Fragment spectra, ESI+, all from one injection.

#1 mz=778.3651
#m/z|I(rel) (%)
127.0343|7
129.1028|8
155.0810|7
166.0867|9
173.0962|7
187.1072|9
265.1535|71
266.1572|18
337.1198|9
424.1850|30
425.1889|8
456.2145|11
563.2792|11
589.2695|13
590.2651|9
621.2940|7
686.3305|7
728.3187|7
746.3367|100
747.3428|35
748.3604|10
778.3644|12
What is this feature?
Precursor loses CH4O to 746.3367. Low-mass fragments fit 166.0867 C9H12NO2+, 129.1028 C6H13N2O+. Eluted at 4.5 min.

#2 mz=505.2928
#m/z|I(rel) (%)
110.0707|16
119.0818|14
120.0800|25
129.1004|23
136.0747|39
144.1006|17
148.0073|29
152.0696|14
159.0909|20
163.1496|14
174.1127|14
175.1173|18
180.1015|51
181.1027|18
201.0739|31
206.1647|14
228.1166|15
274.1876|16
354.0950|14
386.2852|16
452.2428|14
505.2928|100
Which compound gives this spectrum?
Low-mass fragments fit 159.0909 C10H11N2+, 120.0800 C8H10N+. Eluted at 4.5 min.

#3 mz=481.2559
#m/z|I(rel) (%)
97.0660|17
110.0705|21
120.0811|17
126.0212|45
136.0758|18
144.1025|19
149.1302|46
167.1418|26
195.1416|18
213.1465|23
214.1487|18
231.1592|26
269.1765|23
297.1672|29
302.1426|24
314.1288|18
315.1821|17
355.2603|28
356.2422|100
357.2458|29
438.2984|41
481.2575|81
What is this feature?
Low-mass fragments fit 136.0758 C8H10NO+, 120.0811 C8H10N+. Eluted at 4.5 min.

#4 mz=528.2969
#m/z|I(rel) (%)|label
120.0793|17|C8H10N+
129.1009|26|
136.0740|18|C8H10NO+
161.1317|14|C12H17+
180.1019|20|C10H14NO2+
181.0818|11|
189.0871|15|
194.0798|11|C10H12NO3+
201.1208|14|
203.1224|10|
229.1190|15|
237.1270|12|C17H17O+
412.3201|96|C24H46NO2S+
413.3238|39|
414.3226|15|
430.3318|46|C27H44NO3+ (H2O4S lost)
431.3329|22|
510.2860|100|C27H44NO6S+ (H2O lost)
510.3929|13|
511.2948|22|C27H45NO6S+•
512.2885|13|
525.2812|10|
Annotation?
Best ion formula, uncertain: C27H46NO7S+. Eluted at 4.6 min.

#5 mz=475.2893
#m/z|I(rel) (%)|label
110.0673|17|
120.0805|48|C8H10N+
129.1022|8|C6H13N2O+
130.0845|9|
136.0728|8|
169.1353|10|
173.1315|9|C13H17+
175.1135|9|
180.1013|15|C10H14NO2+
181.0946|10|
183.1512|12|
184.1278|8|
185.1657|9|
188.1040|12|
215.1403|8|
217.1384|9|
219.1497|14|C13H19N2O+
229.1536|100|C11H21N2O3+
265.1516|8|C14H21N2O3+
332.1047|12|
456.2023|9|
466.2051|10|
What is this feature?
Likely formula C25H38N4O5 ([M+H]+, ion C25H39N4O5+). This scan alone may not settle the call. Eluted at 4.6 min.
Structure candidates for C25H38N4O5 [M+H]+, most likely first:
  0.10 CCC(C)C(NC(=O)C1CCCN1C(=O)C(Cc1ccccc1)NC(=O)C(N)C(C)C)C(=O)O (in silico)
  0.04 CC(C)CC(NC(=O)C1CCCN1C(=O)C(Cc1ccccc1)NC(=O)C(N)C(C)C)C(=O)O (in silico)
  0.86 other

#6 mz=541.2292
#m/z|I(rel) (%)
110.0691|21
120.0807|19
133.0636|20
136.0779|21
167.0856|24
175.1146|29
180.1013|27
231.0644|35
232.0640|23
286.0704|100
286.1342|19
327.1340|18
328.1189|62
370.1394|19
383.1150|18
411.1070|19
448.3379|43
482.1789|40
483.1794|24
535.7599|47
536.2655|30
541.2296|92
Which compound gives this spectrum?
Low-mass fragments fit 120.0807 C8H10N+. Eluted at 4.6 min.

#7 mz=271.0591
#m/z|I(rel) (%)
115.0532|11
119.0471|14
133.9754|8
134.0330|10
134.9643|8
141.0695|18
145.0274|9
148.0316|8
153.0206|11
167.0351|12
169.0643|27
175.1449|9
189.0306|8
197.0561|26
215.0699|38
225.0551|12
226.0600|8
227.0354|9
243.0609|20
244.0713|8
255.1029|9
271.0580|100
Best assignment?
The ion is C15H11O5+. Eluted at 4.6 min.

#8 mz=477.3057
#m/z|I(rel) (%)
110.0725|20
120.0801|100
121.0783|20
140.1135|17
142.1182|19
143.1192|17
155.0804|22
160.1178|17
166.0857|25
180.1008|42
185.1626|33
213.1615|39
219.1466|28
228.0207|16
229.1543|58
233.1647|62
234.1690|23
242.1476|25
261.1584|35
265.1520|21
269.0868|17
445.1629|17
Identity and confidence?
Low-mass fragments fit 120.0801 C8H10N+. Eluted at 4.6 min.

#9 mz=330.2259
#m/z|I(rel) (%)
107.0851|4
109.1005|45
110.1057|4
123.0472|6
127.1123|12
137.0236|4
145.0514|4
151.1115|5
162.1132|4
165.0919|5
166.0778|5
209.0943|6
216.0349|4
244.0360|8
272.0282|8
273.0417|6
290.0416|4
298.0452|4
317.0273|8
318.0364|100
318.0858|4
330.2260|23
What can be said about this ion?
Low-mass fragments fit 127.1123 C8H15O+, 109.1005 C8H13+. Eluted at 4.7 min.

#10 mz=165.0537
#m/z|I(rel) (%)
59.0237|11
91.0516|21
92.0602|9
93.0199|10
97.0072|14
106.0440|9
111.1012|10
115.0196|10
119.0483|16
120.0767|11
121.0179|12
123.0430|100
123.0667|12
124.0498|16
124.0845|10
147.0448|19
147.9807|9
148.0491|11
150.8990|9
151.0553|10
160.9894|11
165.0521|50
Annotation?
The ion is C9H9O3+. Eluted at 4.7 min.

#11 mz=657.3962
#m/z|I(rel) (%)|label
129.1009|29|C6H13N2O+
169.1366|16|
180.0971|17|C5H14N3O4+
197.1280|17|C10H17N2O2+
200.1347|15|
215.1393|100|C10H19N2O3+
216.1394|23|
217.1380|96|
218.1396|21|
229.1566|18|C16H21O+
231.1073|15|C8H15N4O4+
245.1335|82|C8H17N6O3+
246.1319|24|C11H20NO5+
279.1349|17|
314.2048|16|C15H28N3O4+
344.1992|52|C24H26NO+
345.2038|32|
415.2684|21|
444.2595|21|C23H34N5O4+
509.7640|17|
545.2405|16|
655.3284|17|
Which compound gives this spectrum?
Best ion formula, uncertain: C34H53N6O7+. Eluted at 4.7 min.

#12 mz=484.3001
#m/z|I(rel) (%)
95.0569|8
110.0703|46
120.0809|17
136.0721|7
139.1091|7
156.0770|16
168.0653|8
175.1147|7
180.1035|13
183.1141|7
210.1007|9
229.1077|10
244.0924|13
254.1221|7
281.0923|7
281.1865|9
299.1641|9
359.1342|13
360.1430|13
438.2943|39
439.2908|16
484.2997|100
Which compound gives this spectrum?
Precursor loses CH2O2 to 438.2943. Low-mass fragments fit 168.0653 C8H10NO3+, 120.0809 C8H10N+, 110.0703 C5H8N3+. Eluted at 4.8 min.

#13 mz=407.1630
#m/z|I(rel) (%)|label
110.0700|6|
112.0741|7|C6H10NO+
131.0479|8|C9H7O+
151.1024|6|
159.0425|6|C10H7O2+
162.0675|5|
177.0352|7|C10H9OS+
187.0375|6|
191.0169|8|
193.0310|6|C10H9O2S+
201.0445|6|
202.0581|5|
203.0149|5|C11H7O2S+
203.0682|8|C12H11O3+
205.0331|10|
218.0002|8|
233.0262|100|C12H9O3S+
234.0291|18|
235.0388|18|C7H11N2O5S+
294.0792|5|C14H16NO4S+
318.1147|16|C17H20NO3S+ (C3H7NO2 lost)
322.0729|6|C15H16NO5S+ (C5H11N lost)
What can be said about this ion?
Likely formula C20H26N2O5S ([M+H]+, ion C20H27N2O5S+). Eluted at 4.8 min.

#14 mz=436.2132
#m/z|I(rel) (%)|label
120.0789|16|
131.0499|12|
133.0623|10|
145.0651|15|C10H9O+
145.1023|10|
147.0811|13|
147.1166|11|C11H15+
149.0953|12|C10H13O+
169.0648|11|C12H9O+
180.1015|10|C10H14NO2+
187.1094|18|
201.0540|11|C12H9O3+
203.1411|12|C14H19O+
237.1239|12|
250.1522|9|
251.1422|9|C18H19O+
269.1925|10|C16H29OS+
279.1727|37|C20H23O+
280.1790|11|
297.1842|100|C20H25O2+
298.1858|23|
315.1945|28|C20H27O3+
Annotation?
Best ion formula, uncertain: C23H34NO5S+. Eluted at 4.8 min.

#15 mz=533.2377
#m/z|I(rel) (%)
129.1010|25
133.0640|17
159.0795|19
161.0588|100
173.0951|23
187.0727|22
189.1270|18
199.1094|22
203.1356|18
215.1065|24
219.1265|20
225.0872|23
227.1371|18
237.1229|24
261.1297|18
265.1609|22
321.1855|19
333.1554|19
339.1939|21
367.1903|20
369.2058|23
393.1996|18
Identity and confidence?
Not annotated. Eluted at 4.8 min.

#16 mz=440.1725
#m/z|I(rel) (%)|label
133.0995|18|C10H13+
161.0585|19|C10H9O2+
166.0833|14|
175.0730|27|
180.1020|20|C10H14NO2+
181.0480|100|C9H9O4+
182.0482|18|C5H12NO4S+
195.0660|22|C13H9NO+•
205.0491|38|C11H9O4+
206.0489|15|
207.0616|17|
219.0640|14|C12H11O4+
233.0830|13|C10H17O4S+
245.0796|28|C14H13O4+
246.0824|13|
255.1410|13|
259.0949|16|C15H15O4+
273.1452|25|
301.1428|62|C18H21O4+
319.1543|94|
320.1572|28|
440.1685|33|precursor
What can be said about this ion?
Best ion formula, uncertain: C21H30NO7S+. Eluted at 4.9 min.

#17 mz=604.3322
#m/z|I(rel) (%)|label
110.0719|11|
120.0809|21|C8H10N+
129.0999|12|
134.0929|8|
166.0869|11|
171.1125|10|C8H15N2O2+
180.1008|17|C10H14NO2+
185.0904|16|C8H13N2O3+
186.0937|9|
187.1425|12|C9H19N2O2+
201.1251|8|
229.1163|10|C10H17N2O4+
229.1538|100|C11H21N2O3+
230.1566|16|
233.1602|10|C9H21N4O3+
261.1594|12|C15H21N2O2+
289.1414|12|
316.1743|10|
343.1656|27|C19H23N2O4+
344.1782|33|
345.1373|8|C13H21N4O7+
355.1524|8|C21H23O5+
Annotation?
Best ion formula, uncertain: C30H46N5O8+. Eluted at 4.9 min.
Structure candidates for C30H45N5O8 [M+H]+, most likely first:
  0.11 CCC(C)C(NC(=O)C1CCCN1C(=O)C(CC(=O)O)NC(=O)C(NC(=O)C(N)Cc1ccccc1)C(C)CC)C(=O)O (in silico)
  0.89 other

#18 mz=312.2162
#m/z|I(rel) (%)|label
59.9805|7|
91.0567|11|
119.0861|11|C9H11+
121.0861|12|C5H13O3+
123.1159|100|C9H15+
124.1201|15|
129.0789|10|
133.0992|9|
144.1018|55|C7H14NO2+
151.1117|17|C10H15O+
152.1151|11|
157.0478|8|C7H9O4+
167.1040|9|
180.1013|8|C10H14NO2+
217.1251|10|
225.0218|8|
225.1246|9|
230.0882|9|
249.0800|10|
253.1422|46|C14H21O4+ (C3H9N lost)
254.1459|11|
312.2174|87|precursor
Annotation?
Best ion formula, uncertain: C17H30NO4+. Eluted at 4.9 min.

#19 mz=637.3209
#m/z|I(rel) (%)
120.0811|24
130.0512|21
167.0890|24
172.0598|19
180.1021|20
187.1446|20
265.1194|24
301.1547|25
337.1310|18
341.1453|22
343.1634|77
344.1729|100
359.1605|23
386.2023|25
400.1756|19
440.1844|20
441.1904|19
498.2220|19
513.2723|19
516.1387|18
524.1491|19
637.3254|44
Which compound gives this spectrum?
Low-mass fragments fit 120.0811 C8H10N+. Eluted at 5.0 min.

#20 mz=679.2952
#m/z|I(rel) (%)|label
133.0853|21|
166.0863|52|C9H12NO2+
173.1247|25|
180.1033|28|
204.0641|32|C11H10NO3+
273.1226|21|C15H17N2O3+
297.1232|21|C17H17N2O3+
299.1389|31|C17H19N2O3+
315.1331|48|C17H19N2O4+
325.1145|70|
337.1166|100|C19H17N2O4+
338.1171|33|
357.1462|26|
375.1089|31|C20H15N4O4+
450.2043|23|
464.2155|64|C26H30N3O5+
474.1681|21|C28H26O7+•
490.1955|67|C27H28N3O6+
491.1947|30|C28H29NO7+•
522.2196|57|C28H32N3O7+
627.2405|28|C34H35N4O8+ (CH8O2 lost)
647.2672|34|C34H39N4O9+ (CH4O lost)
Annotation?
Tentatively Hv-NCC-1, COC(=O)C1C(=O)c2c([nH]c(Cc3[nH]c(C=O)c(C)c3CCO)c2C)C1c1[nH]c(CC2NC(=O)C(C(O)CO)=C2C)c(C)c1CCC(=O)O (C35H42N4O10, [M+H]+). Likely class: Tetrapyrroles and derivatives. Eluted at 5.0 min.
Structure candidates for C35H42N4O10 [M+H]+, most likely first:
  0.62 Hv-NCC-1, COC(=O)C1C(=O)c2c([nH]c(Cc3[nH]c(C=O)c(C)c3CCO)c2C)C1c1[nH]c(CC2NC(=O)C(C(O)CO)=C2C)c(C)c1CCC(=O)O
  0.38 other

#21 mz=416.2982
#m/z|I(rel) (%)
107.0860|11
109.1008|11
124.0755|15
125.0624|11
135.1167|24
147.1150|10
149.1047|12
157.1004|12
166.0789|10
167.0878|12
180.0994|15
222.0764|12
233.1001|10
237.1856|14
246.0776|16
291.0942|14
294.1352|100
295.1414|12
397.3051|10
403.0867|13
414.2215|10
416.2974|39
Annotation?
Low-mass fragments fit 157.1004 C12H13+, 135.1167 C10H15+, 109.1008 C8H13+, 107.0860 C8H11+. Eluted at 5.1 min.

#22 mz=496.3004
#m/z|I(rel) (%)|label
104.1075|11|C5H14NO+
120.0796|9|C8H10N+
126.0205|8|
133.0850|9|C6H13O3+
136.0750|8|C8H10NO+
146.0566|13|
164.0618|8|
166.0581|19|
167.0686|8|C9H11O3+
173.1333|9|
184.0721|100|C5H15NO4P+
185.0768|8|
186.0129|8|
187.0794|8|
197.1281|10|C8H22O3P+
202.1129|8|
235.1155|11|
260.1117|9|
266.1446|9|
292.1134|11|C8H23NO8P+
299.1314|8|
309.1476|8|
Identity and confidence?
Tentatively the lipid PC 15:0 (C23H46NO8P, [M+H]+). This scan alone may not settle the call. Eluted at 5.1 min.

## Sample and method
Organisms in the study include: Homo sapiens, Rattus norvegicus
MS platform: maXis
Preparation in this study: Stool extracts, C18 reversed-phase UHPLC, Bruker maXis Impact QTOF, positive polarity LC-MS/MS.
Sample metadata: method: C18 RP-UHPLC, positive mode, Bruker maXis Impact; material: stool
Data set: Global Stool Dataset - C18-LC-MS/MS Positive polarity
Tags: Stool
Accession: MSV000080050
